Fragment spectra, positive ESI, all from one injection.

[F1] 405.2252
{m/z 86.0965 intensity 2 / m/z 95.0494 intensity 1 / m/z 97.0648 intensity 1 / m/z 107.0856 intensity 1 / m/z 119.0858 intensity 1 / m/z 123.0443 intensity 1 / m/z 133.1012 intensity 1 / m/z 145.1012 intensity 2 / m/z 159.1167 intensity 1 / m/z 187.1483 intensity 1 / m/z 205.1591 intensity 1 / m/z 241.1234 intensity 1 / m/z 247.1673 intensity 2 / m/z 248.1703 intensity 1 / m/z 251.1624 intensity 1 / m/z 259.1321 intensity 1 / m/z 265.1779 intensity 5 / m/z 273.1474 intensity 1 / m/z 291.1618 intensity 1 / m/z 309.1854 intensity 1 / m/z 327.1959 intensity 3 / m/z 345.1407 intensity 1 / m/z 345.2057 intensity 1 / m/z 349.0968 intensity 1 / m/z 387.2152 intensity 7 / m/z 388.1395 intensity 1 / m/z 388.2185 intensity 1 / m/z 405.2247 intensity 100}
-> Neutral losses: H2O to 387.2152. Small ions: 145.1012 C11H13+, 133.1012 C10H13+, 123.0443 C7H7O2+, 97.0648 C6H9O+, 86.0965 C5H12N+. Commonly read as 86.0965 (leucine or isoleucine immonium), though other structures fit. Formula: undetermined. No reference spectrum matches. Observed at 3.8 min.

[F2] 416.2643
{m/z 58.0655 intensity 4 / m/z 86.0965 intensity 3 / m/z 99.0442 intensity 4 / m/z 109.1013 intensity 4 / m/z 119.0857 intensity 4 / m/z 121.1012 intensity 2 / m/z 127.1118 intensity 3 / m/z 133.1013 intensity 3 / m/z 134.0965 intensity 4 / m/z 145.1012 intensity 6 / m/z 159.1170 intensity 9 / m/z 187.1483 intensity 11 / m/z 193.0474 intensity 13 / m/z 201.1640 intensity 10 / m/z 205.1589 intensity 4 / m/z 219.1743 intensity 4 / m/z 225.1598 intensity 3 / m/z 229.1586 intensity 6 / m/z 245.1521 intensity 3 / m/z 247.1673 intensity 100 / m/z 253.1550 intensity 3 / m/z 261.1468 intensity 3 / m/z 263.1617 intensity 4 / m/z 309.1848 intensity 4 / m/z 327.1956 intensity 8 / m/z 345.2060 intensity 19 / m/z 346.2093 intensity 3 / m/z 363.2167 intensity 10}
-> Peaks explained: 363.2167 C21H31O5+, 345.2060 C21H29O4+, 327.1956 C21H27O3+, 201.1640 C15H21+, 187.1483 C14H19+, 159.1170 C12H15+. C21H38NO7+; most likely C21H34O7 as [M+NH4]+. No structure assigned. Some main peaks are unassigned, so the spectrum may be mixed. Observed at 3.8 min.

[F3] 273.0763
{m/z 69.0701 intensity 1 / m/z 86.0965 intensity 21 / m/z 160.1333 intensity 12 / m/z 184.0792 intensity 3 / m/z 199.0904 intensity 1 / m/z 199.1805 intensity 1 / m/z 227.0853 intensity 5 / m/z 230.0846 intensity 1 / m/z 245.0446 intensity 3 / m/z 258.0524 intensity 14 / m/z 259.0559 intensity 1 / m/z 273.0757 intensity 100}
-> Neutral losses: C2H4 to 245.0446. Small ions: 86.0965 C5H12N+. Commonly read as 86.0965 (leucine or isoleucine immonium), though other structures fit. Formula: undetermined. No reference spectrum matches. Observed at 3.8 min.

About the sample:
Source: Alternaria
Instrument: Q Exactive
Preparation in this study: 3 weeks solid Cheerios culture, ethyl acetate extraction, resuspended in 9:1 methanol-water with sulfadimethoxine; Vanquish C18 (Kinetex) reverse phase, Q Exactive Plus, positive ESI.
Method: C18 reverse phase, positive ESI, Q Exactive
Material: fungal culture extract
Extract: ethyl acetate
Time: 3 weeks
Project: Chemical and Genetic Fungal Diversity
Tags: LCMS, ALTERNARIA
